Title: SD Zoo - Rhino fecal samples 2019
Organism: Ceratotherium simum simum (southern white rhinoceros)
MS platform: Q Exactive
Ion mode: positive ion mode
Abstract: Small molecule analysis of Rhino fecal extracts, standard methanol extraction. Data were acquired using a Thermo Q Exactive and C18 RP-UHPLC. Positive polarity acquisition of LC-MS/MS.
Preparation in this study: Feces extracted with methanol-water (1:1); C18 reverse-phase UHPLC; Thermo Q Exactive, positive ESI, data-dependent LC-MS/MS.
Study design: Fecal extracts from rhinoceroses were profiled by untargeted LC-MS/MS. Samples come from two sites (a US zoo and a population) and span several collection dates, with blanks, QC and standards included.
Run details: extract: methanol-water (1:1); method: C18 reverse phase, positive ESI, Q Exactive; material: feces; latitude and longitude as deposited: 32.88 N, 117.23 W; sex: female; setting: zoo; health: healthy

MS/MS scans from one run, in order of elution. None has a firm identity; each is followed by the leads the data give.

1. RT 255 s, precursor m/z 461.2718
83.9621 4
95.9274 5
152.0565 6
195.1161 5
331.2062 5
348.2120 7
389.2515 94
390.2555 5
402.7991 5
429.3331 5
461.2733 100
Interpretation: C21H42NaO9+; most likely C21H42O9 as [M+Na]+. No structure assigned. Estimated probability 0.75.
Possible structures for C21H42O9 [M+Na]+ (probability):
CC(O)COC(C)COC(C)COC(C)COC(C)COC(C)COCCC(=O)O, p=0.24
CC(O)COC(C)COC(C)COC(C)COC(C)COC(C)COC(C)C(=O)O (in silico), p=0.11
something else, p=0.65

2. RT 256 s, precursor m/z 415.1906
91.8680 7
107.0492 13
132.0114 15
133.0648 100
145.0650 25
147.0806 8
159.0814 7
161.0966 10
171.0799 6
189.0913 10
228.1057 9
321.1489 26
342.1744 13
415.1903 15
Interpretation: Tentative composition C27H27O4+. Another ion of the same compound would help confirm this. Estimated probability 0.79.

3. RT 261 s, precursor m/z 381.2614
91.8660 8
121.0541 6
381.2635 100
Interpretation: Tentative composition C20H38NaO5+. This scan alone may not settle the call.

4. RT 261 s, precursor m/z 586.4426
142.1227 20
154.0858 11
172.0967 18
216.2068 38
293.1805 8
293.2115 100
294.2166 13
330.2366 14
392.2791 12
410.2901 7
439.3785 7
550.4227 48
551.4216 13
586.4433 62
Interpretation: Peaks explained: 550.4227 C31H56N3O5+, 293.2115 C18H29O3+, 216.2068 C11H26N3O+. Tentative composition C31H60N3O7+. Estimated probability 0.51.

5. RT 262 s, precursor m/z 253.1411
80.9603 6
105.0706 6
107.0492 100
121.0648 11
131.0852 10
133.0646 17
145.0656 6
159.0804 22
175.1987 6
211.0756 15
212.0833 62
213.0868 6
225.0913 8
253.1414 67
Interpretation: Tentative composition C12H22NaO4+. This scan alone may not settle the call. Estimated probability 0.81.
Possible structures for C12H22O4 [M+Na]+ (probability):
Diisopropyl adipate, CC(C)OC(=O)CCCCC(=O)OC(C)C, p=0.20
something else, p=0.80

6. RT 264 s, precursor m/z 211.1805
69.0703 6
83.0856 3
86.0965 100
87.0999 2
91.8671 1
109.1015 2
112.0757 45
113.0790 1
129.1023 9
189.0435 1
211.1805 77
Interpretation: Likely N-cyclohexylpiperidine-1-carboxamide, O=C(NC1CCCCC1)N1CCCCC1 (C12H22N2O, [M+H]+). Estimated probability 0.72.
Possible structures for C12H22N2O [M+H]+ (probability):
N-cyclohexylpiperidine-1-carboxamide, O=C(NC1CCCCC1)N1CCCCC1, p=0.72
something else, p=0.28

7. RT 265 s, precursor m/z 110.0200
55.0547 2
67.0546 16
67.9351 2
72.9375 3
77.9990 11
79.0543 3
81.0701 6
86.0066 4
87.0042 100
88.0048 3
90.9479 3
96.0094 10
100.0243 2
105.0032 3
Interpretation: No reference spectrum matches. No confident formula.

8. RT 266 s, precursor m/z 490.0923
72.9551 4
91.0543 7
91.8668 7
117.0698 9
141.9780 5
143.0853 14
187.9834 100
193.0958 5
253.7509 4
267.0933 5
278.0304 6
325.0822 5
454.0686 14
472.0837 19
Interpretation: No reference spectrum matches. No confident formula. Fragments with one fitting formula: 143.0853 C11H11+, 117.0698 C9H9+, 91.0543 C7H7+.

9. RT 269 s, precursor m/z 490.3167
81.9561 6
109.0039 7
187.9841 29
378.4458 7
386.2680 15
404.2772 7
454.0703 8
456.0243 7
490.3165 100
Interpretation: Tentative composition C28H44NO6+. This scan alone may not settle the call.

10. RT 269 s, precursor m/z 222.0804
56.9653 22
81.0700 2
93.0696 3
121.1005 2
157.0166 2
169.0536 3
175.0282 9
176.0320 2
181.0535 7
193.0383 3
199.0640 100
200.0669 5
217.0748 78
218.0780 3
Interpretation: Reads as calcium adduct ion (CaC10H16NO2+). Estimated probability 0.53.

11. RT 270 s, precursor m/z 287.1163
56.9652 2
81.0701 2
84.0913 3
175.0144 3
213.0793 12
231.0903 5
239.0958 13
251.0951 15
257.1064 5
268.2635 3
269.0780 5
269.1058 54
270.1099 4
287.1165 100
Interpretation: Reads as metal adduct ion. Estimated probability 0.66.

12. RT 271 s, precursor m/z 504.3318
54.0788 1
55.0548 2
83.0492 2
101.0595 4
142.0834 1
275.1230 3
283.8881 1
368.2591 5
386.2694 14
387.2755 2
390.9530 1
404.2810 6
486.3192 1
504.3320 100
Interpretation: C29H46NO6+; most likely C29H45NO6 as [M+H]+. No structure assigned. Estimated probability 0.75.

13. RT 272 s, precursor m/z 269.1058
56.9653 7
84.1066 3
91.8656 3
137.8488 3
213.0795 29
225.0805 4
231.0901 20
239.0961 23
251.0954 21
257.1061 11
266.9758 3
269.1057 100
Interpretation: Reads as metal adduct ion. Estimated probability 0.94.

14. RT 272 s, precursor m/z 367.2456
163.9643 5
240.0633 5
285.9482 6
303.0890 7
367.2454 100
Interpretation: The ion is C19H36NaO5+. This scan alone may not settle the call.

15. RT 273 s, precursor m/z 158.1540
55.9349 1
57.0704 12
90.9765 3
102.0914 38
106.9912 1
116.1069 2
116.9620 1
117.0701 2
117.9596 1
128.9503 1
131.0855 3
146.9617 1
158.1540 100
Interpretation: C9H20NO+; most likely C9H19NO as [M+H]+. No structure assigned. This scan alone may not settle the call. Estimated probability 0.92.
Possible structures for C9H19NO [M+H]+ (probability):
3-methyl-N-(2-methylpropyl)butanamide, CC(C)CNC(=O)CC(C)C, p=0.04
N,N-dibutylformamide, CCCCN(C=O)CCCC, p=0.04
N-(2-methylpropyl)pentanamide, CCCCC(=O)NCC(C)C, p=0.04
something else, p=0.88

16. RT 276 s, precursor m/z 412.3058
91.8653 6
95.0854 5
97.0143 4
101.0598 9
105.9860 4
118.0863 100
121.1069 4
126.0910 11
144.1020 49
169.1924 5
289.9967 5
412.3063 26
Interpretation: C23H42NO5+; most likely C23H41NO5 as [M+H]+. No structure assigned. This scan alone may not settle the call. Estimated probability 0.77.

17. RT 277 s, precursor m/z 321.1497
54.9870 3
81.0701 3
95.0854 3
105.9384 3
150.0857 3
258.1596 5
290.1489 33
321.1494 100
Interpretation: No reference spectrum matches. No confident formula. Fragments with one fitting formula: 95.0854 C7H11+, 81.0701 C6H9+.

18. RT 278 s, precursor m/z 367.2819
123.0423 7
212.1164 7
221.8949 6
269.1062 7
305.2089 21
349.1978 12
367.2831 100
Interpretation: Tentative composition C20H40NaO4+. This scan alone may not settle the call.

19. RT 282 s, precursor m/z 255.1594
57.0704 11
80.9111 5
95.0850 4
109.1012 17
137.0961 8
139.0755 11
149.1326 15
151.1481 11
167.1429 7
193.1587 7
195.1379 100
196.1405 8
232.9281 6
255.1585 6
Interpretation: C14H23O4+; most likely C14H22O4 as [M+H]+. No structure assigned. Estimated probability 0.89.

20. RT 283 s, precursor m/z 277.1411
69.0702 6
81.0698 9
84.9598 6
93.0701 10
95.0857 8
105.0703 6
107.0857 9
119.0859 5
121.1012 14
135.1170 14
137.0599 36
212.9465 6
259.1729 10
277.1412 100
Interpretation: C14H22NaO4+; most likely C14H22O4 as [M+Na]+. No structure assigned. Another ion of the same compound would help confirm this. Estimated probability 0.85.

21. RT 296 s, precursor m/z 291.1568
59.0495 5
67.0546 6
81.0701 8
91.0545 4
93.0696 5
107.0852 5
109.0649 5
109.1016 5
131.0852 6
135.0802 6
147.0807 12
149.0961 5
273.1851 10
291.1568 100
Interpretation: Main product ions: 147.0807 C10H11O+, 135.0802 C9H11O+, 131.0852 C10H11+, 109.0649 C7H9O+, 81.0701 C6H9+, 67.0546 C5H7+. C15H24NaO4+; most likely C15H24O4 as [M+Na]+. No structure assigned. Estimated probability 0.74.

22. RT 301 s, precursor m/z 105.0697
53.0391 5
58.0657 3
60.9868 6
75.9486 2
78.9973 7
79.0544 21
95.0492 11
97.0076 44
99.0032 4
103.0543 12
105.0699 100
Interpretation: The ion is C8H9+.

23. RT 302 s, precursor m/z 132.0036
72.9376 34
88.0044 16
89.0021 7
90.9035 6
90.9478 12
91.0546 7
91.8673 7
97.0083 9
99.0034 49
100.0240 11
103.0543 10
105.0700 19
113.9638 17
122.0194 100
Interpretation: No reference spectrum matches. No confident formula.

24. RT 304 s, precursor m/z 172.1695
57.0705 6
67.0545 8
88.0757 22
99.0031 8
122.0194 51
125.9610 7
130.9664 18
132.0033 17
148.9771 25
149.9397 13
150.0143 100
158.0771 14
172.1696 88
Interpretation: C10H22NO+; most likely C10H21NO as [M+H]+. No structure assigned. Much of the strong signal is not assigned to this ion.

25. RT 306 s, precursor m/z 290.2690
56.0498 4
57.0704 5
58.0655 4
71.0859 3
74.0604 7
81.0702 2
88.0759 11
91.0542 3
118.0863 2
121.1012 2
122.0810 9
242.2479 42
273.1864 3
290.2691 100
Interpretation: C16H36NO3+; most likely C16H35NO3 as [M+H]+. No structure assigned. Class: Organonitrogen compounds. Estimated probability 0.88.
Possible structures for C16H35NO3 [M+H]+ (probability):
N,N-bis(2-hydroxyethyl)dodecan-1-amine oxide, CCCCCCCCCCCC[N+]([O-])(CCO)CCO, p=0.49
something else, p=0.51

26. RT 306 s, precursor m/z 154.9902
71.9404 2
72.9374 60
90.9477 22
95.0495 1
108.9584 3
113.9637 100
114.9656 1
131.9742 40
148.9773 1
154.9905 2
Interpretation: Reads as inorganic or metal-containing ion. Estimated probability 0.80.

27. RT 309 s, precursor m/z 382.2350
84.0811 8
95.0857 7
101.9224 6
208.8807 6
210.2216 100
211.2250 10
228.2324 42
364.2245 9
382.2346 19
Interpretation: Tentative composition C17H37NO6P+. Estimated probability 0.66.

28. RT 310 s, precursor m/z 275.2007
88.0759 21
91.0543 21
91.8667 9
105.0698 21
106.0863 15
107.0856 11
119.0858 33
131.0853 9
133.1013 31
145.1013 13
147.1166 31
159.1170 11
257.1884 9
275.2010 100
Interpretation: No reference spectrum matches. No confident formula. Fragments with one fitting formula: 159.1170 C12H15+, 147.1166 C11H15+, 145.1013 C11H13+, 133.1013 C10H13+, 119.0858 C9H11+, 107.0856 C8H11+, 105.0698 C8H9+, 91.0543 C7H7+.

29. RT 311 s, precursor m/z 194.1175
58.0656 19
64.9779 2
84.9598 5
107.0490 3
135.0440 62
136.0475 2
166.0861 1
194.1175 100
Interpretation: [M]+ of C11H16NO2; best candidate, uncertain: (4-carboxyphenyl)methyl-trimethylazanium, C[N+](C)(C)Cc1ccc(C(=O)O)cc1. Estimated probability 0.57.
Possible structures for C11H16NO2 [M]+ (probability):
(4-carboxyphenyl)methyl-trimethylazanium, C[N+](C)(C)Cc1ccc(C(=O)O)cc1, p=0.57
(3-carboxyphenyl)methyl-trimethylazanium, C[N+](C)(C)Cc1cccc(C(=O)O)c1, p=0.06
something else, p=0.37
